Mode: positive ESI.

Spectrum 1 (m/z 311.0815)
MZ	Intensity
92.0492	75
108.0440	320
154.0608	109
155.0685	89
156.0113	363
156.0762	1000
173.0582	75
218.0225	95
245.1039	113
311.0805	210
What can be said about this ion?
Likely Sulfadimethoxine, COc1cc(NS(=O)(=O)c2ccc(N)cc2)nc(OC)n1 (C12H14N4O4S, [M+H]+). Class: Benzene and substituted derivatives. Estimated probability 0.79. RT 232 s.
Assigned peaks: 311.0805 C12H15N4O4S+ (precursor); 245.1039 C12H13N4O2+ (H2O2S lost); 218.0225 C6H8N3O4S+ (C6H7N lost); 156.0762 C6H10N3O2+ (C6H5NO2S lost); 156.0113 C6H6NO2S+ (C6H9N3O2 lost); 154.0608 C6H8N3O2+ (C6H7NO2S lost); 108.0440 C6H6NO+; 92.0492 C6H6N+
Candidates for C12H14N4O4S [M+H]+, with the chance of each: Sulfadimethoxine, COc1cc(NS(=O)(=O)c2ccc(N)cc2)nc(OC)n1 (0.79); sulphamoprine, COc1cc(OC)nc(NS(=O)(=O)c2ccc(N)cc2)n1 (0.09); Sulfadoxine, COc1ncnc(NS(=O)(=O)c2ccc(N)cc2)c1OC (0.05); other (0.07)

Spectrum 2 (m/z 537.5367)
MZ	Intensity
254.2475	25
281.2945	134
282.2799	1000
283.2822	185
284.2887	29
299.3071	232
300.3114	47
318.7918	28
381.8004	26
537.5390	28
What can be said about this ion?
[M+H]+ of C34H68N2O2; a weak lead is N-[2-(hexadecanoylamino)ethyl]hexadecanamide, CCCCCCCCCCCCCCCC(=O)NCCNC(=O)CCCCCCCCCCCCCCC or something close to it. Class: Fatty Acyls. Estimated probability 0.68. RT 684 s.
Assigned peaks: 537.5390 C34H69N2O2+ (precursor); 299.3071 C18H39N2O+; 282.2799 C18H36NO+; 281.2945 C18H37N2+
Candidates for C34H68N2O2 [M+H]+, with the chance of each: N-[2-(hexadecanoylamino)ethyl]hexadecanamide, CCCCCCCCCCCCCCCC(=O)NCCNC(=O)CCCCCCCCCCCCCCC (0.68); other (0.32)

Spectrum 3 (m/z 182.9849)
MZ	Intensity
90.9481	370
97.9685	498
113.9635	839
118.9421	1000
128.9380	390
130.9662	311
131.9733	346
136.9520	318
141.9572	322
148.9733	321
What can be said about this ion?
Reads as inorganic or metal-containing ion. Estimated probability 0.80. RT 744 s.

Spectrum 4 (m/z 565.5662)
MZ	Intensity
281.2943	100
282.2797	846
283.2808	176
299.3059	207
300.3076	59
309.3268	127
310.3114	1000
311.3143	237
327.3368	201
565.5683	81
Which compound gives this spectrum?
Likely N-[2-(hexadecanoylamino)ethyl]octadecanamide, CCCCCCCCCCCCCCCCCC(=O)NCCNC(=O)CCCCCCCCCCCCCCC or a close isomer (C36H72N2O2, [M+H]+). Estimated probability 0.73. RT 577 s.
Assigned peaks: 565.5683 C36H73N2O2+ (precursor); 327.3368 C20H43N2O+; 310.3114 C20H40NO+; 309.3268 C20H41N2+; 299.3059 C18H39N2O+; 282.2797 C18H36NO+; 281.2943 C18H37N2+
Candidates for C36H72N2O2 [M+H]+, with the chance of each: N-[2-(hexadecanoylamino)ethyl]octadecanamide, CCCCCCCCCCCCCCCCCC(=O)NCCNC(=O)CCCCCCCCCCCCCCC (0.73); other (0.27)

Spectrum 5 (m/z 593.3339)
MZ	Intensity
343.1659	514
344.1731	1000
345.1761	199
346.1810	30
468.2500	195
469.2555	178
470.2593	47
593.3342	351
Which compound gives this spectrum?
Likely formula C33H44N4O6 ([M+H]+, ion C33H45N4O6+). Estimated probability 0.74. RT 248 s.
Assigned peaks: 593.3342 C33H45N4O6+ (precursor); 469.2555 C28H37O6+ (C5H8N4 lost); 344.1731 C22H22N3O+
Candidates for C33H44N4O6 [M+H]+, with the chance of each: CCC1=C(C)C(Cc2[nH]c(C=C3N=C(CC4NC(=O)C(C)C4CC)C(C)=C3CCC(=O)O)c(CCC(=O)O)c2C)NC1=O (in silico) (0.16); other (0.84)

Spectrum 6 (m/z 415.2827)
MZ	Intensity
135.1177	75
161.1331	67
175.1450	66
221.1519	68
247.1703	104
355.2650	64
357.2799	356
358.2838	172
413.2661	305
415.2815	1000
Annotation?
Likely Deoxycholic acid, CC(CCC(=O)O)C1CCC2C3CCC4CC(O)CCC4(C)C3CC(O)C12C or a close isomer (C24H40O4, [M+Na]+). Class: Steroids and steroid derivatives. Estimated probability 0.86. RT 360 s.
Assigned peaks: 415.2815 C24H40NaO4+ (precursor); 357.2799 C24H37O2+ (H3NaO2 lost); 355.2650 C24H35O2+ (H5NaO2 lost); 247.1703 C16H23O2+ (C8H17NaO2 lost); 161.1331 C12H17+; 135.1177 C10H15+
Candidates for C24H40O4 [M+Na]+, with the chance of each: Deoxycholic acid, CC(CCC(=O)O)C1CCC2C3CCC4CC(O)CCC4(C)C3CC(O)C12C (0.38); ChenoDeoxyCholic acid, CC(CCC(=O)O)C1CCC2C3C(O)CC4CC(O)CCC4(C)C3CCC12C (0.08); CC(CCC(=O)O)C1CCC2C3CCC4CC(O)CCC4(C)C3C(O)CC12C (0.06); 1beta,3alpha-Dihydroxy-5beta-cholan-24-oic Acid, CC(CCC(=O)O)C1CCC2C3CCC4CC(O)CC(O)C4(C)C3CCC12C (0.04); Avideoxycholic acid, CC(CCC(=O)O)C1C(O)CC2C3CCC4CC(O)CCC4(C)C3CCC21C (0.03); other (0.41)

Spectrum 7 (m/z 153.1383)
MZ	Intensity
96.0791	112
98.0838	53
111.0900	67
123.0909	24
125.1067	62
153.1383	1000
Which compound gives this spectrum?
Ion formula C9H17N2+; adduct and structure open. RT 731 s.

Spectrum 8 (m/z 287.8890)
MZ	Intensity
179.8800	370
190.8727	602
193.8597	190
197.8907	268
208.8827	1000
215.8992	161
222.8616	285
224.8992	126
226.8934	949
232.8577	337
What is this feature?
Reads as inorganic or metal-containing ion. Estimated probability 0.80. RT 740 s.

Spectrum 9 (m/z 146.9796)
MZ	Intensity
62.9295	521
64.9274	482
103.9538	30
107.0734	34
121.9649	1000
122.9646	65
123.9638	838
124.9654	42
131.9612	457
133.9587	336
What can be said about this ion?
Reads as inorganic or metal-containing ion. Estimated probability 0.80. RT 729 s.

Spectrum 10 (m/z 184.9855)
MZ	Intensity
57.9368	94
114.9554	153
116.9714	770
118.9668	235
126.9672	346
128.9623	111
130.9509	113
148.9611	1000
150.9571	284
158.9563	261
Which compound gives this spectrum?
Reads as inorganic or metal-containing ion. Estimated probability 0.80. RT 734 s.

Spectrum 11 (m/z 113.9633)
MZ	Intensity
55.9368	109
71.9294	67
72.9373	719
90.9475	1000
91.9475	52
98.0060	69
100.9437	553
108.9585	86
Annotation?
Reads as inorganic or metal-containing ion. Estimated probability 0.80. RT 737 s.

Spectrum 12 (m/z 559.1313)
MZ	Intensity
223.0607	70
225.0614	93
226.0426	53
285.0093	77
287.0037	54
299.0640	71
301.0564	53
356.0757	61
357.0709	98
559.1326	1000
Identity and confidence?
Reads as siloxane background ion. A better scan would help confirm this. Estimated probability 0.92. RT 509 s.

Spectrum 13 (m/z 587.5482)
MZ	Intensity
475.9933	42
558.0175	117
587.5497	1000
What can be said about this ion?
Ion formula C36H72N2NaO2+; adduct and structure open. This ion alone may not settle the call. RT 575 s.

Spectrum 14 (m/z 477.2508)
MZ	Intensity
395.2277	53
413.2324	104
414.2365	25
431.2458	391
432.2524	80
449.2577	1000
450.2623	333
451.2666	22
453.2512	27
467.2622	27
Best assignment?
Mass differences fit CH2O2 to 431.2458, CH2O2 + H2O to 413.2324. RT 322 s.

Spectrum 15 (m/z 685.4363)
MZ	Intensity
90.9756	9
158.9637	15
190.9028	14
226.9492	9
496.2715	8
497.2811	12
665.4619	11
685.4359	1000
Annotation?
Best ion formula, uncertain: C42H63NaO4P+. This ion alone may not settle the call. RT 686 s.

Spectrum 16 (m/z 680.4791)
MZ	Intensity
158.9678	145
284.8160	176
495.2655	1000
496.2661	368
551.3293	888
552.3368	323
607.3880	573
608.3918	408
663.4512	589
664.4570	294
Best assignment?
Likely Tris(2,4-di-tert-butylphenyl)phosphate, CC(C)(C)c1ccc(OP(=O)(Oc2ccc(C(C)(C)C)cc2C(C)(C)C)Oc2ccc(C(C)(C)C)cc2C(C)(C)C)c(C(C)(C)C)c1 (C42H63O4P, [M+NH4]+). Estimated probability 0.79. RT 687 s.
Assigned peaks: 663.4512 C42H64O4P+ (NH3 lost); 607.3880 C38H56O4P+ (C4H11N lost); 552.3368 C34H49O4P+•; 551.3293 C34H48O4P+ (C8H19N lost); 495.2655 C30H40O4P+ (C12H27N lost)
Candidates for C42H63O4P [M+NH4]+, with the chance of each: Tris(2,4-di-tert-butylphenyl)phosphate, CC(C)(C)c1ccc(OP(=O)(Oc2ccc(C(C)(C)C)cc2C(C)(C)C)Oc2ccc(C(C)(C)C)cc2C(C)(C)C)c(C(C)(C)C)c1 (0.79); other (0.21)

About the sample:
Source: Mus musculus
Acquired on: maXis
Study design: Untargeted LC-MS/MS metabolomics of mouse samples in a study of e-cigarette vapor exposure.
This injection: method: C18 reversed-phase UHPLC, positive mode, maXis Impact; extract: methanol
Data set: SEED - - E-cig
MassIVE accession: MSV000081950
